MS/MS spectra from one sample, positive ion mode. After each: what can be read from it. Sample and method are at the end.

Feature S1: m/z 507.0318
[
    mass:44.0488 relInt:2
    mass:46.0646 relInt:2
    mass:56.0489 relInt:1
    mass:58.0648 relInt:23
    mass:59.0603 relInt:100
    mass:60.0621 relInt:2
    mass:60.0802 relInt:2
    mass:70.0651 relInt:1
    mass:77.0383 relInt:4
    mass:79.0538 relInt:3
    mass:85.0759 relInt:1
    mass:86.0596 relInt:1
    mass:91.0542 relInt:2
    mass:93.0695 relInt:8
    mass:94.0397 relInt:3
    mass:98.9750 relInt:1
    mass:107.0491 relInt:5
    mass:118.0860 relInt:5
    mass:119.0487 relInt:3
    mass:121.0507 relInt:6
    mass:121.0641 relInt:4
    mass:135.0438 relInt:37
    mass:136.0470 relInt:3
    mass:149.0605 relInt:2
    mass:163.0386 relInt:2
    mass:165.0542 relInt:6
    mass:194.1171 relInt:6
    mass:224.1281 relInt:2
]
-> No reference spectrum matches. No formula scored well. Low-mass fragments fit 107.0491 C7H7O+, 93.0695 C7H9+, 59.0603 C2H7N2+, 58.0648 C3H8N+. RT = 4.4 min

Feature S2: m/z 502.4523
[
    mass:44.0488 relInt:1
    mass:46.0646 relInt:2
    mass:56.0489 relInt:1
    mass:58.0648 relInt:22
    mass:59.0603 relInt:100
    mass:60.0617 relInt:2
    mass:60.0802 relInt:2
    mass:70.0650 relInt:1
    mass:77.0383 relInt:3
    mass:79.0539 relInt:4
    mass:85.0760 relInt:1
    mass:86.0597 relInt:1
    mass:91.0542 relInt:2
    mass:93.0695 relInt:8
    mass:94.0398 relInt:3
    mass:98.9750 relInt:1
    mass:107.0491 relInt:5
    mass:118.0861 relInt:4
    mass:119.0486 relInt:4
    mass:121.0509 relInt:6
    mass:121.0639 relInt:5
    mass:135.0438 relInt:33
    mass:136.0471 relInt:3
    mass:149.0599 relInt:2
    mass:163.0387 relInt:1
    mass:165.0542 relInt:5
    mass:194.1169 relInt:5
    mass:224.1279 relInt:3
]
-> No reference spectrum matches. No formula scored well. Low-mass fragments fit 59.0603 C2H7N2+, 58.0648 C3H8N+. RT = 4.4 min

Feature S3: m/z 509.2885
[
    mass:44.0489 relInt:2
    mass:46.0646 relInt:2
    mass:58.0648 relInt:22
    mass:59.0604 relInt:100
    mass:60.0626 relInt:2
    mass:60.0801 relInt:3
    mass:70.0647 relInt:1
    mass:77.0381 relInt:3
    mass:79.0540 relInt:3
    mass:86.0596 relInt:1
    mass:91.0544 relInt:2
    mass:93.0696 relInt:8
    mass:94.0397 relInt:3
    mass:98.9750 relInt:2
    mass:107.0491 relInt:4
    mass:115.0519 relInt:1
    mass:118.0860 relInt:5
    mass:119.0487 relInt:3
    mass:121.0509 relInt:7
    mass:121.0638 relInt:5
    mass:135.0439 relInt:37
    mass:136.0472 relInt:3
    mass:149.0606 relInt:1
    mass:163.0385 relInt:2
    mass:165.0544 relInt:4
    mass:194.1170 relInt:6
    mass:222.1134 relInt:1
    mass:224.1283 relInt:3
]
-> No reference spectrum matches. No formula scored well. Low-mass fragments fit 93.0696 C7H9+, 59.0604 C2H7N2+, 58.0648 C3H8N+. RT = 4.4 min

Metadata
Study organism: Water
Study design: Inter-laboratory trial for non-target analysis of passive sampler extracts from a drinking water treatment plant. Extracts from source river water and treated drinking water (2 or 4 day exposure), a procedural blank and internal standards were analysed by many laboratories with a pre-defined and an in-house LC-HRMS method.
Material: drinking water passive sampler extract
Method: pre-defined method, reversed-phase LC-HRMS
